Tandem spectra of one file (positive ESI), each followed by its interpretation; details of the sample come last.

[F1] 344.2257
(327.199 999)[C14H31O8+ (loss of NH3)] (89.059 609)[C4H9O2+ (piece *CCOCCO)] (311.071 344) (133.084 227)[C6H13O3+ (piece *CCOCCOCCO)] (328.201 189) (177.110 154)[C8H17O4+ (piece *CCOCCOCCOCCO)] (221.144 149) (205.108 117)
(103.050 99) (91.049 93) (177.046 87) (311.109 82) (86.096 76) (162.133 76) (141.082 73) (242.093 73)
(283.172 73)[C12H27O7+ (piece *OCCOCCOCCOCCOCCOCCO)] (88.010 67) (171.097 64) (187.120 64) (195.120 64)[C8H19O5+ (piece *OCCOCCOCCOCCO)] (344.226 64)[C14H34NO8+ (precursor)]
Annotation: Likely heptaethylene glycol, OCCOCCOCCOCCOCCOCCOCCO (C14H30O8, [M+NH4]+). A better scan would help confirm this. (p = 0.89). Observed at 1.6 min.
Structure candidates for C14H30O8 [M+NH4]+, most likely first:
- heptaethylene glycol, OCCOCCOCCOCCOCCOCCOCCO 89%
- something else 11%

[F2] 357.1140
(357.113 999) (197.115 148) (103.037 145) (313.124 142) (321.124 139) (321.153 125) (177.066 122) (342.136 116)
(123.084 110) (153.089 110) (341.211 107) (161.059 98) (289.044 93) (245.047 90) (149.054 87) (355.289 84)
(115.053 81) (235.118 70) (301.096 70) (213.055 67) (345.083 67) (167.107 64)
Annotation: Losses from the precursor: CO2 to 313.124. No formula scored well. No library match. Observed at 1.9 min.

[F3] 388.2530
(371.223 999)[C16H35O9+ (loss of NH3)] (177.055 957)[C10H9O3+] (207.136 503)[C13H19O2+ (loss of C3H19NO7)] (85.027 373)[C4H5O2+] (225.147 366)[C13H21O3+ (loss of C3H17NO6)] (145.026 292) (343.133 243) (133.080 229)
(372.232 222) (175.041 197) (178.054 186) (207.064 155) (138.050 148) (117.029 137) (284.108 134) (175.097 116)[C8H15O4+]
(388.251 116)[C16H38NO9+ (precursor)] (156.091 106) (215.081 106) (89.058 102) (131.068 102) (97.026 98)
Annotation: Likely Octaethylene glycol, OCCOCCOCCOCCOCCOCCOCCOCCO (C16H34O9, [M+NH4]+). Likely class: Organooxygen compounds. A better scan would help confirm this. (p = 0.85). Observed at 1.8 min.
Structure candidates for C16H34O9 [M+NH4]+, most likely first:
- Octaethylene glycol, OCCOCCOCCOCCOCCOCCOCCOCCO 85%
- something else 15%

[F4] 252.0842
(206.080 999)[C11H12NO3+ (loss of CH2O2)] (146.061 163) (207.081 140) (188.076 137) (120.074 125) (100.043 118) (178.061 118) (210.147 114)
(126.029 99) (235.151 99) (137.056 87) (215.136 87) (205.122 84) (219.070 80) (189.064 72) (147.053 68)
(122.067 53)
Annotation: Ion C12H14NO5+, likely [M+H]+ of C12H13NO5; structure open. A better scan would help confirm this. (p = 0.80). Observed at 1.9 min.
Structure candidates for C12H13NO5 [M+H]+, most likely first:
- n-carboxyacetyl-d-phenylalanine, O=C(O)CC(=O)NC(Cc1ccccc1)C(=O)O 12%
- something else 88%

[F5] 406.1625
(259.110 999)[C19H15O+ (loss of C5H9NO4)] (406.162 725)[C24H24NO5+ (precursor)] (177.052 217) (162.020 154) (277.119 129)[C19H17O2+ (loss of C5H7NO3)] (331.128 110) (174.092 103) (260.107 97)[C18H14NO+ (loss of C6H10O4)]
(179.047 72)[C13H7O+] (156.084 65) (116.014 50) (157.066 45)[C11H9O+] (261.111 44) (145.027 42)[C9H5O2+] (130.049 41)[C5H8NO3+] (332.131 41)
(245.057 33) (175.093 31) (99.079 31) (313.122 29) (233.022 26) (388.158 24)
Annotation: Tentative composition C24H24NO5+. A better scan would help confirm this. (p = 0.82). Observed at 1.6 min.

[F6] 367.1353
(367.137 999)[C16H24NaO8+ (precursor)] (263.127 583) (147.043 174)[C9H7O2+] (177.050 165)[C8H10NaO3+ (loss of C8H14O5)] (305.138 122) (85.027 77) (222.106 75) (169.123 64)[C10H17O2+ (loss of C6H7NaO6)]
(189.143 64) (83.084 62)[C6H11+] (169.156 62) (327.121 62) (349.278 62) (243.038 60) (334.049 58) (165.081 56)
(292.069 56) (81.068 51) (227.034 51) (274.023 51) (245.027 49) (147.120 47)
Annotation: Ion C16H24NaO8+, likely [M+Na]+ of C16H24O8; structure open. A better scan would help confirm this. (p = 0.92). Observed at 1.8 min.

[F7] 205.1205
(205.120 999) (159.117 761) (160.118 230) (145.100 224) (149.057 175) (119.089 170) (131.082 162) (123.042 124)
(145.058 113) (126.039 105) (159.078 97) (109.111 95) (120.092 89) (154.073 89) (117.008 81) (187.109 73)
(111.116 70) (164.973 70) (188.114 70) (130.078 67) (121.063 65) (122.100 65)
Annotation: Tentative composition C13H17O2+. Observed at 1.8 min.

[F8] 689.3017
(223.131 999)[C13H19O3+] (205.120 803)[C13H17O2+] (159.115 297)[C12H15+] (167.070 210)[C9H11O3+] (224.133 150) (309.130 147)[C16H21O6+] (187.111 137)[C13H15O+] (149.059 123)[C9H9O2+]
(206.126 84) (177.125 61)[C12H17O+] (125.059 59)[C7H9O2+] (123.115 52)[C9H15+] (163.076 46)[C10H11O2+] (310.128 43) (121.099 41) (137.094 38)
(327.145 37) (145.065 36) (117.069 36) (143.086 35) (119.081 33) (135.117 32)
Annotation: Tentative composition C32H49O16+. (p = 0.62). Observed at 1.8 min.

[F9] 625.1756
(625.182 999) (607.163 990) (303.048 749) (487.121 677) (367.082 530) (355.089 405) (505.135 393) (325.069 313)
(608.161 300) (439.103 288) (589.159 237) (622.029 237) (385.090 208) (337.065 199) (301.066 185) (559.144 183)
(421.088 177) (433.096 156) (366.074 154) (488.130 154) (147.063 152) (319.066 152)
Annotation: Losses from the precursor: H2O to 607.163, C12H20O10 to 301.066. Tentative formulas, best first: C29H29N4O12+ 0.15. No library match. Observed at 1.9 min.

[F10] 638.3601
(638.357 999)[C26H56NO16+ (precursor)] (459.278 745)[C20H43O11+ (loss of C6H13NO5)] (371.228 201)[C16H35O9+] (133.084 186)[C6H13O3+] (460.283 185) (636.303 173) (89.058 141)[C4H9O2+] (177.110 124)[C8H17O4+]
(461.274 57)[C23H41O9+ (loss of C3H15NO7)] (273.106 53) (357.108 52) (597.269 50) (555.258 49) (309.186 47)[C21H25O2+] (327.199 46)[C14H31O8+] (290.109 43)[C8H20NO10+]
(636.187 42) (174.966 41) (149.097 40)[C10H13O+] (635.213 39) (83.051 38) (393.216 38)
Annotation: Tentative composition C26H56NO16+. (p = 0.68). Observed at 1.9 min.
Structure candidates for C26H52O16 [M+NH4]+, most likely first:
- OCCOCCOCCOCCOCCOCCOCCOCCOCCOCCOC1OC(CO)C(O)C(O)C1O (in silico) 13%
- something else 87%

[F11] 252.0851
(206.081 999)[C11H12NO3+ (loss of CH2O2)] (120.077 220) (188.069 166)[C11H10NO2+ (loss of CH2O2 + H2O)] (207.089 115) (121.082 102) (146.059 52)[C9H8NO+ (loss of C3H6O4)] (137.022 48)[C7H5O3+ (loss of C5H9NO2)] (252.086 44)[C12H14NO5+ (precursor)]
(118.057 40) (137.092 40) (189.072 37) (103.052 34) (237.183 33) (212.065 29) (145.048 28) (192.070 28)
(130.063 24) (146.028 24) (177.063 24) (101.023 23) (234.085 21) (148.087 20)
Annotation: Likely n-carboxyacetyl-d-phenylalanine, O=C(O)CC(=O)NC(Cc1ccccc1)C(=O)O (C12H13NO5, [M+H]+). Likely class: Carboxylic acids and derivatives. (p = 0.72). Observed at 2.0 min.
Structure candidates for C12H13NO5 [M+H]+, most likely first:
- n-carboxyacetyl-d-phenylalanine, O=C(O)CC(=O)NC(Cc1ccccc1)C(=O)O 72%
- something else 28%

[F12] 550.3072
(371.225 999)[C16H35O9+ (loss of C6H13NO5)] (550.306 579)[C22H48NO14+ (precursor)] (89.058 194) (385.209 165) (372.237 137)[C19H34NO6+ (loss of C3H14O8)] (207.068 133) (177.106 128) (177.055 124)[C10H9O3+]
(373.231 103) (548.249 79) (133.086 78)[C6H13O3+] (145.028 78)[C9H5O2+] (548.218 74) (120.081 66) (386.212 66) (215.121 60)
(273.105 57) (149.093 55) (245.112 55) (159.095 53) (526.982 53) (396.186 52)
Annotation: Ion C22H48NO14+, likely [M+NH4]+ of C22H44O14; structure open. Likely class: Organooxygen compounds. A better scan would help confirm this. (p = 0.88). Observed at 1.7 min.
Structure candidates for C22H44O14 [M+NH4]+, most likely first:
- OCCOCCOCCOCCOCCOCCOCCOCCOC1OC(CO)C(O)C(O)C1O (in silico) 16%
- something else 84%

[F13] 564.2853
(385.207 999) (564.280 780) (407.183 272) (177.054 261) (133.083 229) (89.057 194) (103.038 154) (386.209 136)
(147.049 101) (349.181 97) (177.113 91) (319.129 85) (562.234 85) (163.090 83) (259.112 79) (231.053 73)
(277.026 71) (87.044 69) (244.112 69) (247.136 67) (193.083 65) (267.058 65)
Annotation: Fragments with one fitting formula: 103.038 C4H7O3+, 87.044 C4H7O2+. No formula scored well. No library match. Observed at 1.7 min.

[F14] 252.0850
(206.079 999)[C11H12NO3+ (loss of CH2O2)] (120.079 273)[C8H10N+ (loss of C4H4O5)] (177.054 134)[C10H9O3+ (loss of C2H5NO2)] (121.085 93) (188.072 88)[C11H10NO2+ (loss of CH2O2 + H2O)] (192.061 82) (205.074 80) (234.080 80)
(166.089 77) (161.007 70) (177.003 64) (207.059 51) (146.064 49) (140.069 46)[C7H10NO2+ (loss of C5H4O3)] (207.084 44) (212.995 39)
(231.104 36)
Annotation: Ion C12H14NO5+, likely [M+H]+ of C12H13NO5; structure open. Likely class: Carboxylic acids and derivatives. A better scan would help confirm this. (p = 0.86). Observed at 1.9 min.
Structure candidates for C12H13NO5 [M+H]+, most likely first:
- n-carboxyacetyl-d-phenylalanine, O=C(O)CC(=O)NC(Cc1ccccc1)C(=O)O 45%
- something else 55%

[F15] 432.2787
(415.252 999)[C18H39O10+ (loss of NH3)] (432.277 385)[C18H42NO10+ (precursor)] (89.059 310)[C4H9O2+ (piece *CCOCCO)] (133.085 261)[C6H13O3+ (piece *CCOCCOCCO)] (177.111 172)[C8H17O4+ (piece *CCOCCOCCOCCO)] (416.263 102) (127.039 98)[C6H7O3+] (417.264 89)
(221.135 72) (90.062 67) (429.203 64) (134.058 50) (230.034 50) (400.134 48) (186.119 46) (133.126 45)
(430.659 45) (91.061 41) (179.121 41) (430.705 41) (95.076 40) (162.964 40)
Annotation: Likely Nonaethylene glycol, OCCOCCOCCOCCOCCOCCOCCOCCOCCO (C18H38O10, [M+NH4]+). Likely class: Organooxygen compounds. (p = 0.81). Observed at 2.0 min.
Structure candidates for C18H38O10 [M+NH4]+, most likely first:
- Nonaethylene glycol, OCCOCCOCCOCCOCCOCCOCCOCCOCCO 81%
- something else 19%

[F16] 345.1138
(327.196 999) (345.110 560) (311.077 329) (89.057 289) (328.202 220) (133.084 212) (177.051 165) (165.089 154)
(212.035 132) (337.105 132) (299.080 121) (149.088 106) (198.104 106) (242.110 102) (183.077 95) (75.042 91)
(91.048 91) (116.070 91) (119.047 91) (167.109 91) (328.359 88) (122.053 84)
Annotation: Fragments with one fitting formula: 116.070 C5H10NO2+, 75.042 C3H7O2+. No formula scored well. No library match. Observed at 1.6 min.

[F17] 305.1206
(127.037 999)[C6H7O3+ (loss of C7H14O5)] (231.046 408) (81.032 330)[C5H5O+] (109.027 319)[C6H5O2+ (loss of C7H16O6)] (128.043 170) (85.027 153)[C4H5O2+] (145.050 142)[C6H9O4+ (loss of C7H12O4)] (105.016 117)
(87.006 112)[C3H3O3+] (99.044 78)[C5H7O2+] (126.969 63) (143.077 63) (205.095 63) (127.012 61) (255.044 60) (269.124 60)
(83.036 56) (149.056 56) (177.063 56) (129.044 48) (299.007 48) (129.091 45)[C7H13O2+ (loss of C6H8O6)]
Annotation: Tentative composition C13H21O8+. A better scan would help confirm this. (p = 0.75). Observed at 1.7 min.

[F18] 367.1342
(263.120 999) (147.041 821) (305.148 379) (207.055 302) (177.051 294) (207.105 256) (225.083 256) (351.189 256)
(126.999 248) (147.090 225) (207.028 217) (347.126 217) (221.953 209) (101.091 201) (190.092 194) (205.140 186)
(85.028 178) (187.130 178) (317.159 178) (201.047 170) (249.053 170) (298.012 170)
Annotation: Losses from the precursor: HF to 347.126. Fragments with one fitting formula: 85.028 C4H5O2+. No formula scored well. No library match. Observed at 1.8 min.

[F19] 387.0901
(177.053 999)[C10H9O3+] (145.025 159) (178.054 107) (149.057 36) (371.225 35) (207.137 35) (225.147 34) (180.063 21)
Annotation: Ion C16H19O11+, likely [M+H]+ of C16H18O11; structure open. A better scan would help confirm this. (p = 0.92). Observed at 1.7 min.
Structure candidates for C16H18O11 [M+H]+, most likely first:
- O-Feruloylgalactaric acid, COc1cc(C=CC(=O)OC(C(=O)O)C(O)C(O)C(O)C(=O)O)ccc1O 26%
- something else 74%

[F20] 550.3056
(371.224 999)[C16H35O9+ (loss of C6H13NO5)] (550.307 495)[C22H48NO14+ (precursor)] (372.232 256) (133.085 198)[C6H13O3+] (283.174 129)[C12H27O7+] (89.059 83)[C4H9O2+] (548.250 66) (177.056 56)
(221.055 52) (327.187 45) (221.136 43)[C10H21O5+] (187.101 41) (209.148 41) (309.187 41) (393.213 40) (159.034 39)
(373.236 39) (284.174 38) (406.045 38) (207.061 37) (153.047 36) (199.026 35)
Annotation: Ion C22H48NO14+, likely [M+NH4]+ of C22H44O14; structure open. Likely class: Organooxygen compounds. (p = 0.89). Observed at 1.6 min.
Structure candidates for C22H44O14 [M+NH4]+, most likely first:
- OCCOCCOCCOCCOCCOCCOCCOCCOC1OC(CO)C(O)C(O)C1O (in silico) 20%
- something else 80%

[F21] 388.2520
(371.226 999)[C16H35O9+ (loss of NH3)] (133.084 247) (89.057 153) (372.226 153) (177.054 148)[C10H9O3+] (177.110 125)[C8H17O4+ (piece *CCOCCOCCOCCO)] (225.146 111)[C13H21O3+ (loss of C3H17NO6)] (189.127 89)[C13H17O+ (loss of C3H21NO8)]
(85.026 69) (123.117 67)[C9H15+] (207.134 67) (369.214 65) (386.161 55) (124.127 50) (133.035 50) (178.058 50)
(145.029 46)[C9H5O2+] (386.191 46) (198.055 43) (137.096 41)[C9H13O+] (240.097 41) (134.028 39)
Annotation: Likely Octaethylene glycol, OCCOCCOCCOCCOCCOCCOCCOCCO (C16H34O9, [M+NH4]+). Likely class: Organooxygen compounds. A better scan would help confirm this. (p = 0.85). Observed at 1.8 min.
Structure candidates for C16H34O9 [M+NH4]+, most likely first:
- Octaethylene glycol, OCCOCCOCCOCCOCCOCCOCCOCCO 85%
- something else 15%

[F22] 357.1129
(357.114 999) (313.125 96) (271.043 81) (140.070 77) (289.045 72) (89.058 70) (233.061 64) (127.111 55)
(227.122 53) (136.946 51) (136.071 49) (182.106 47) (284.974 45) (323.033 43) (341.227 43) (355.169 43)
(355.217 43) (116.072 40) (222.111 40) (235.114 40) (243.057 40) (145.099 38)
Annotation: Tentative composition C23H17O4+. Possibly formed in the source. Observed at 2.0 min.

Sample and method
Sample origin: Citrus sinensis
Acquired on: maXis 4G
Extract: ethanol (100%)
Material: leaf
Project: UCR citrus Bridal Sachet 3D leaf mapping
